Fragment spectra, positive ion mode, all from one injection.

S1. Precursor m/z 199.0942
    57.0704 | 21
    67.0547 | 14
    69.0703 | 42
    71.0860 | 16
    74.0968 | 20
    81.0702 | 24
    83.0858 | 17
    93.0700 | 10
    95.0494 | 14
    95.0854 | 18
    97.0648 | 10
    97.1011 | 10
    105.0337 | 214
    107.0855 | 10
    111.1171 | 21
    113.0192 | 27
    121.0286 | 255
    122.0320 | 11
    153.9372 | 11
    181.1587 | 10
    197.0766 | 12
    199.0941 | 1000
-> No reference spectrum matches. No confident formula. Small ions: 83.0858 C6H11+, 71.0860 C5H11+, 69.0703 C5H9+, 57.0704 C4H9+. It comes off at 280 s.

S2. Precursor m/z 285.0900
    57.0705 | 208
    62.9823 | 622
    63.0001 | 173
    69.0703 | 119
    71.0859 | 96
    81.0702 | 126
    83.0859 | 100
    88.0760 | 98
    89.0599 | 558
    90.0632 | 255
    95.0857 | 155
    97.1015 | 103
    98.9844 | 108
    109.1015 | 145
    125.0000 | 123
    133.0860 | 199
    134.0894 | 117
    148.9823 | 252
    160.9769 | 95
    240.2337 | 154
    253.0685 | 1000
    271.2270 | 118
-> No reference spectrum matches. No confident formula. Small ions: 109.1015 C8H13+, 97.1015 C7H13+, 95.0857 C7H11+, 89.0599 C4H9O2+, 88.0760 C4H10NO+, 83.0859 C6H11+, 81.0702 C6H9+, 71.0859 C5H11+, 69.0703 C5H9+, 57.0705 C4H9+. Commonly read as 89.0599 (polyethylene glycol unit), though other structures fit. It comes off at 278 s.

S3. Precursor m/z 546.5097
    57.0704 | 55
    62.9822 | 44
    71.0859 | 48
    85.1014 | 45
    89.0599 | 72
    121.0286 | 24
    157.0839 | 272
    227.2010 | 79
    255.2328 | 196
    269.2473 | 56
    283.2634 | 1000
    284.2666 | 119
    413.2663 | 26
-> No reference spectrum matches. Ranked ion formulas (unconfirmed): C32H68NO5+ (73% of fragment height). If right, neutral C32H64O5, [M+NH4]+. If C32H68NO5+: assigned ions: 283.2634 C18H35O2+, 269.2473 C17H33O2+, 255.2328 C16H31O2+, 227.2010 C14H27O2+, 85.1014 C6H13+, 71.0859 C5H11+, 57.0704 C4H9+. It comes off at 273 s.

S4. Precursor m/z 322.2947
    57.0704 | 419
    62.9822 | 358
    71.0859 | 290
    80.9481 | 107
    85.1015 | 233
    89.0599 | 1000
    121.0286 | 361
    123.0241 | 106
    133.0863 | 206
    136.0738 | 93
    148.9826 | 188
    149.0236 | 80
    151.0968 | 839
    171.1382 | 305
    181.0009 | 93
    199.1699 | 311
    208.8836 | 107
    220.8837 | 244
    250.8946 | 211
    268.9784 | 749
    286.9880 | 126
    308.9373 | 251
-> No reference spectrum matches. No confident formula. Small ions: 89.0599 C4H9O2+, 85.1015 C6H13+, 71.0859 C5H11+, 57.0704 C4H9+. Commonly read as 89.0599 (polyethylene glycol unit), though other structures fit. It comes off at 285 s.

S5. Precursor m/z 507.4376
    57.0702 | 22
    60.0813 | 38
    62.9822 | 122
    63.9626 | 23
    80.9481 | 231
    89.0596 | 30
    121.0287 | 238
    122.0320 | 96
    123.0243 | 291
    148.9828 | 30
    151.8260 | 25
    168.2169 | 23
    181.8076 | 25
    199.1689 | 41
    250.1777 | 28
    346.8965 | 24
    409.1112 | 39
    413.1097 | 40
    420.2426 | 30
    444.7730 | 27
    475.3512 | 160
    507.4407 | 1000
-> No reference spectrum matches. No confident formula. Small ions: 89.0596 C4H9O2+, 60.0813 C3H10N+, 57.0702 C4H9+. It comes off at 280 s.

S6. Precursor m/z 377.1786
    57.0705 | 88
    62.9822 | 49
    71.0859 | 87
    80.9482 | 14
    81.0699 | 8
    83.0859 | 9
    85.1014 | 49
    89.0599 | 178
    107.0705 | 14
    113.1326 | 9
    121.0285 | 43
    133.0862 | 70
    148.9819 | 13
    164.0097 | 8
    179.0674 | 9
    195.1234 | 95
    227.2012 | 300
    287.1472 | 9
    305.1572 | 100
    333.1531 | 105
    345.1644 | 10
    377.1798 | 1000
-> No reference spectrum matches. Ranked ion formulas (unconfirmed): C15H30NaO9+ (87% of fragment height). Small ions: 89.0599 C4H9O2+, 85.1014 C6H13+, 71.0859 C5H11+, 57.0705 C4H9+. Commonly read as 89.0599 (polyethylene glycol unit), though other structures fit. It comes off at 282 s.

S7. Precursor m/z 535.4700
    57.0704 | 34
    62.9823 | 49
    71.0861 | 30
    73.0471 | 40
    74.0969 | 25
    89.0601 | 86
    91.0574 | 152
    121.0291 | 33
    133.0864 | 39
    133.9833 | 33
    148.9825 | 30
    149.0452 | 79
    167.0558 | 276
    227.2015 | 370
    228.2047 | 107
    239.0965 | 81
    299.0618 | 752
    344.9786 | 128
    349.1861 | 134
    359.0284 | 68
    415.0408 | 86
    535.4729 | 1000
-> Reads as siloxane background ion. It comes off at 276 s.

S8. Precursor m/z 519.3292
    62.9822 | 314
    71.0861 | 63 C5H11+
    89.0598 | 208
    100.1123 | 72
    105.0336 | 51 C7H5O+
    121.0286 | 818
    129.0523 | 349 C4H10NaO3+
    133.0864 | 72
    135.0442 | 62 C8H7O2+
    148.9821 | 61
    213.0544 | 68 C13H9O3+
    227.2013 | 780 C14H27O2+
    228.2044 | 52
    235.9774 | 257
    255.2321 | 1000 C16H31O2+
    256.2349 | 189
    333.0745 | 70
    348.1043 | 51
    409.1088 | 196
    413.2681 | 466
    414.2728 | 50
    519.3236 | 65
-> Ion formula probably C28H48NaO7+. It comes off at 284 s.

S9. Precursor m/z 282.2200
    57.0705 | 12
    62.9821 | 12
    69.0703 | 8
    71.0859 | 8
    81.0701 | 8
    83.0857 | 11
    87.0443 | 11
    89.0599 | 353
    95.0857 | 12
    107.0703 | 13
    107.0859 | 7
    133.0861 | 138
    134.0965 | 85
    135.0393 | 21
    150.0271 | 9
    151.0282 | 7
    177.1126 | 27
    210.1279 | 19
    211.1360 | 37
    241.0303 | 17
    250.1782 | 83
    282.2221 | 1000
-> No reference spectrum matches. No confident formula. Small ions: 134.0965 C9H12N+. It comes off at 274 s.

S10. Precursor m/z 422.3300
    57.0705 | 176 C4H9+
    60.0813 | 21
    62.9824 | 98
    71.0859 | 224 C5H11+
    89.0599 | 73
    133.0859 | 54
    146.9822 | 22
    148.9820 | 21
    149.0237 | 1000 C8H5O3+
    150.0272 | 46
    167.0339 | 187 C8H7O4+
    184.9796 | 21
    210.9574 | 52
    227.2007 | 147 C14H27O2+ (loss of C11H17NO2)
    255.2322 | 104 C16H31O2+ (loss of C9H13NO2)
    349.1850 | 49
    350.1880 | 27
    351.0605 | 91
    377.1796 | 58
    378.1838 | 65
    391.1964 | 23
    422.3345 | 56
-> Likely formula C25H40O4 ([M+NH4]+, ion C25H44NO4+). Class: Benzene and substituted derivatives. It comes off at 283 s.

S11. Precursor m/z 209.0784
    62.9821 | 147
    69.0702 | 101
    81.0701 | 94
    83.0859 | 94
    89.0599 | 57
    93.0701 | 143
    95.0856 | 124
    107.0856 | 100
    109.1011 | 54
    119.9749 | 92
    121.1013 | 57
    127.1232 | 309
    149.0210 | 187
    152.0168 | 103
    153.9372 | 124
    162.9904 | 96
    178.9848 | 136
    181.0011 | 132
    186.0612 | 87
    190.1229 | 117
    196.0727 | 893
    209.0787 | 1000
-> Likely formula C9H14O4 ([M+Na]+, ion C9H14NaO4+). It comes off at 273 s.

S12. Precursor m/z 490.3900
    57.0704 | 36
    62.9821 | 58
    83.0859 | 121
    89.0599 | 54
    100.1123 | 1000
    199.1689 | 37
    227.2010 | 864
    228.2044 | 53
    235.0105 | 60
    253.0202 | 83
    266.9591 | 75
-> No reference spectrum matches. Ranked ion formulas (unconfirmed): C30H52NO4+ (73% of fragment height). If right, neutral C30H51NO4, [M+H]+. If C30H52NO4+: fragment formulas: 227.2010 C14H27O2+, 100.1123 C6H14N+, 83.0859 C6H11+. It comes off at 279 s.

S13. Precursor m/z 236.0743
    55.0549 | 31
    57.0704 | 90 C4H9+ (loss of C8H5NO2S)
    62.9822 | 94
    67.0548 | 23
    81.0703 | 23
    83.0858 | 23
    89.0600 | 64
    91.0543 | 40 C7H7+ (loss of C5H7NO2S)
    95.0493 | 200 C6H7O+ (loss of C6H7NOS)
    95.0858 | 25
    116.0531 | 75
    117.0184 | 95
    118.9719 | 61
    121.0286 | 27
    141.0007 | 405 C6H5O2S+ (*S(=O)(=O)c1ccccc1)
    143.0170 | 23
    172.1160 | 69
    218.1201 | 34
    218.1544 | 32
    219.0479 | 1000 C12H11O2S+ (loss of NH3)
    220.0519 | 34
    223.0641 | 30
-> [M+NH4]+ of C12H10O2S, probably Diphenylsulfone, O=S(=O)(c1ccccc1)c1ccccc1. Class: Benzene and substituted derivatives. It comes off at 282 s.
Ranked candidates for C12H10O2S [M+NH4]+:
  0.89 Diphenylsulfone, O=S(=O)(c1ccccc1)c1ccccc1
  0.11 something else

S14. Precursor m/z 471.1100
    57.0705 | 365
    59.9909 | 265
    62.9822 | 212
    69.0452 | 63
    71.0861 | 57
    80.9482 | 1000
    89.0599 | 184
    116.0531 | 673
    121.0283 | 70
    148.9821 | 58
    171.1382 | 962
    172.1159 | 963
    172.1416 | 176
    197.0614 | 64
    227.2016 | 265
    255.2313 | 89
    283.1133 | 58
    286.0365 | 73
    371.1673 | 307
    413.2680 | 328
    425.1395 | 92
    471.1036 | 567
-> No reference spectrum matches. No confident formula. Small ions: 89.0599 C4H9O2+, 71.0861 C5H11+, 69.0452 C3H5N2+, 57.0705 C4H9+. Commonly read as 89.0599 (polyethylene glycol unit), though other structures fit. It comes off at 278 s.

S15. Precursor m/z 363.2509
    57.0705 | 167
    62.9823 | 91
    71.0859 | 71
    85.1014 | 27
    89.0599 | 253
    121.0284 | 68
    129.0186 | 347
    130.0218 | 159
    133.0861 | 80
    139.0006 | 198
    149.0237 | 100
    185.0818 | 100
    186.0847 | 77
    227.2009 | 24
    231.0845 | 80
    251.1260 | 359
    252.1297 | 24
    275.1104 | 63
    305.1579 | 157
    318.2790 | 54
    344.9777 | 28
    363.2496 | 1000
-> Ion formula probably C22H35O4+. It comes off at 280 s.

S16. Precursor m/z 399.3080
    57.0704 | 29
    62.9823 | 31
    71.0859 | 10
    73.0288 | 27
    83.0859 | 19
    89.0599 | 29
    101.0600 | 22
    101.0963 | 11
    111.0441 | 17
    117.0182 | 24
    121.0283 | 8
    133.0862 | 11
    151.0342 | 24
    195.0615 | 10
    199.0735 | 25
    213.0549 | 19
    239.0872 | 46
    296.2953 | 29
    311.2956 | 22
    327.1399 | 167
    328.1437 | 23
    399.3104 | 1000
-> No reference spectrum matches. No confident formula. Small ions: 89.0599 C4H9O2+, 83.0859 C6H11+, 73.0288 C3H5O2+, 71.0859 C5H11+, 57.0704 C4H9+. Commonly read as 89.0599 (polyethylene glycol unit), though other structures fit. It comes off at 280 s.

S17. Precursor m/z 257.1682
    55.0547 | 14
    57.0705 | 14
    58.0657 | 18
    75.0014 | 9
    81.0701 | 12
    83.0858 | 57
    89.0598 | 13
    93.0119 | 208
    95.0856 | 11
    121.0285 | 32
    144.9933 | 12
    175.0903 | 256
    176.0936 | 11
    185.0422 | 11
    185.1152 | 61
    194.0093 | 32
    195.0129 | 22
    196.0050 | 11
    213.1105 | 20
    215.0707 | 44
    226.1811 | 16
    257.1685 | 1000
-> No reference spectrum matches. Ranked ion formulas (unconfirmed): C13H25N2OS+ (50% of fragment height). Small ions: 83.0858 C6H11+, 58.0657 C3H8N+, 57.0705 C4H9+, 55.0547 C4H7+. It comes off at 286 s.

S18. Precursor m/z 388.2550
    87.0443 | 46 C4H7O2+
    89.0599 | 1000 C4H9O2+ (*CCOCCO)
    90.0632 | 23
    107.0706 | 31
    131.0707 | 21
    133.0862 | 611 C6H13O3+ (*CCOCCOCCO)
    134.0894 | 22
    177.1125 | 154 C8H17O4+ (*CCOCCOCCOCCO)
    221.1390 | 21
    283.1756 | 21
    371.2285 | 148 C16H35O9+ (loss of NH3)
-> [M+NH4]+ of C16H34O9, probably Octaethylene glycol, OCCOCCOCCOCCOCCOCCOCCOCCO. Class: Organooxygen compounds. It comes off at 285 s.
Ranked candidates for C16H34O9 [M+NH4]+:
  0.90 Octaethylene glycol, OCCOCCOCCOCCOCCOCCOCCOCCO
  0.10 something else

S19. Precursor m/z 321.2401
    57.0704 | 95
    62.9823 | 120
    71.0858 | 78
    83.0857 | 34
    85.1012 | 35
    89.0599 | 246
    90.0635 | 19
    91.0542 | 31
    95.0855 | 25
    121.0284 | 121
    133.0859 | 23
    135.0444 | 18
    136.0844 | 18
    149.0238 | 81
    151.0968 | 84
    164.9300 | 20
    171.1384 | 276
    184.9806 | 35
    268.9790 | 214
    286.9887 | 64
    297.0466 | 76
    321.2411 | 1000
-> Ion formula probably C18H34NaO3+. The call may need more than this one scan. It comes off at 280 s.

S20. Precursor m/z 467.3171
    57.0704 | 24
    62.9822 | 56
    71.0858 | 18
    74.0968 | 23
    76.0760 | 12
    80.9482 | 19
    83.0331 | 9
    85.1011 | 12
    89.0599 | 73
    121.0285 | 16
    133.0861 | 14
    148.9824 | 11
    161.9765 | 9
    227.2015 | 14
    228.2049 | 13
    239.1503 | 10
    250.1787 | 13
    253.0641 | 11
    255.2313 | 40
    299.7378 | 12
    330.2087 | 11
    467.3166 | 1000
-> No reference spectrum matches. No confident formula. Small ions: 89.0599 C4H9O2+, 85.1011 C6H13+, 76.0760 C3H10NO+, 74.0968 C4H12N+, 71.0858 C5H11+, 57.0704 C4H9+. Commonly read as 89.0599 (polyethylene glycol unit), though other structures fit. It comes off at 281 s.

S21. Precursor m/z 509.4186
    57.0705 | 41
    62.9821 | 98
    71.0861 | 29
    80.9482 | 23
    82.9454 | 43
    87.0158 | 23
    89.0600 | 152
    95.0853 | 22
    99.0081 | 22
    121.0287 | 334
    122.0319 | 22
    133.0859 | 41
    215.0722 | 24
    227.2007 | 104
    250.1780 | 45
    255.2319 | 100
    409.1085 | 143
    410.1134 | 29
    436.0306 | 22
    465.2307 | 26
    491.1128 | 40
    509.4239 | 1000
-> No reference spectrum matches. No confident formula. Small ions: 99.0081 C4H3O3+, 95.0853 C7H11+, 89.0600 C4H9O2+, 71.0861 C5H11+, 57.0705 C4H9+. Commonly read as 89.0600 (polyethylene glycol unit), though other structures fit. It comes off at 275 s.

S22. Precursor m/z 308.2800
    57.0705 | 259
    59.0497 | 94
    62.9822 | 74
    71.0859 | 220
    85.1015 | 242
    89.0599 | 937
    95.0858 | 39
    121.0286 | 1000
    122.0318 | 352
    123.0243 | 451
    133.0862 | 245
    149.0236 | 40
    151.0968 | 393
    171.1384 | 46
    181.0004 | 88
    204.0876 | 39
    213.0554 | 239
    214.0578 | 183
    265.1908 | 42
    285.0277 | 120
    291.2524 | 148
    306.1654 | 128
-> The ion is C16H38NO4+. It comes off at 273 s.

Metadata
Mass spectrometer: Q Exactive
Study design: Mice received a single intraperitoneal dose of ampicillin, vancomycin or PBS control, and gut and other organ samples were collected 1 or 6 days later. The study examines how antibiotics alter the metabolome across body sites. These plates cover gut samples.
Run type: blank
Method: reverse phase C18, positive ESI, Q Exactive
Dataset: ABX 3D Mouse Plates 1-16
